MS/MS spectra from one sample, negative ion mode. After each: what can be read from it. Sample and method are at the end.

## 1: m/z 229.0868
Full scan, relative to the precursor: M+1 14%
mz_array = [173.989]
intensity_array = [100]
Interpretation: Tentative composition C14H13O3-. This scan alone may not settle the call. Much of the strong signal is not assigned to this ion. It comes off at 4526 s. Energy setting: 35.

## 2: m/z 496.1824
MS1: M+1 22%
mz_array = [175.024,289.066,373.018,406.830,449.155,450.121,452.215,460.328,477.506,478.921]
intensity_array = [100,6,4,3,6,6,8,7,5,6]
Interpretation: Tentative formulas, best first: C23H30NO11- (score 0.35, explains 30%). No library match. It comes off at 4526 s. Energy setting: 35.

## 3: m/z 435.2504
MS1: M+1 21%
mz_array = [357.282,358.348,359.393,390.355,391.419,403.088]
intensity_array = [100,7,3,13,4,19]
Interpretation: Tentative composition C23H35N2O6-. This scan alone may not settle the call. Much of the strong signal is not assigned to this ion. It comes off at 4527 s. Energy setting: 35.

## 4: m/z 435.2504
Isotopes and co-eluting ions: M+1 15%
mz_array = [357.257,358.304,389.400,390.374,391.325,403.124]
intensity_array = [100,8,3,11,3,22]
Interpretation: Tentative composition C23H35N2O6-. This scan alone may not settle the call. It comes off at 4528 s. Energy setting: 35.

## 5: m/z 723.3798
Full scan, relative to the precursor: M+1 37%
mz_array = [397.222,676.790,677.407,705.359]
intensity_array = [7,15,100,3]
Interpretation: Tentative formulas, best first: C45H53F2N2O2S- (score 0.13, explains 48%). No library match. It comes off at 4533 s. Energy setting: 35.

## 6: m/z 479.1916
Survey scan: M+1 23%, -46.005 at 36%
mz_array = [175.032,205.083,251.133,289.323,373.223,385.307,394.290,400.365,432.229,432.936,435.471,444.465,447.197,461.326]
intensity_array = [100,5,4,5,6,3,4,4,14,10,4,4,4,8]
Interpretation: Tentative composition C24H31O10-. This scan alone may not settle the call. Much of the strong signal is not assigned to this ion. It comes off at 4536 s. Energy setting: 35.

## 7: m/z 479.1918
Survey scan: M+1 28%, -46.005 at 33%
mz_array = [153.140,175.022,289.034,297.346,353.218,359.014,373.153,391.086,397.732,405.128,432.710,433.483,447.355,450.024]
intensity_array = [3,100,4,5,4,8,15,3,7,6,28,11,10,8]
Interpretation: Tentative composition C24H31O10-. Much of the strong signal is not assigned to this ion. It comes off at 4544 s. Energy setting: 35.

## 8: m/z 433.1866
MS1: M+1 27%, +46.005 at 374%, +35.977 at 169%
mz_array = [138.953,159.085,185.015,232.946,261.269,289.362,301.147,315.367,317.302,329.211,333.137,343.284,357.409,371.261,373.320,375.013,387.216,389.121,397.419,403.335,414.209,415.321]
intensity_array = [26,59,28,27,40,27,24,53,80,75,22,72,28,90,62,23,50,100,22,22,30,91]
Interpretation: Tentative composition C23H29O8-. This scan alone may not settle the call. Much of the strong signal is not assigned to this ion. It comes off at 4553 s. Energy setting: 35.

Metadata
Listed for the study as a whole: Petroselinum crispum, blank sample
Instrument: LTQ-FT (Thermo Fisher Scientific)
This injection: tissue: root; organism: Petroselinum crispum; cultivar: Paramount
Project: LC-MS analysis of parsley
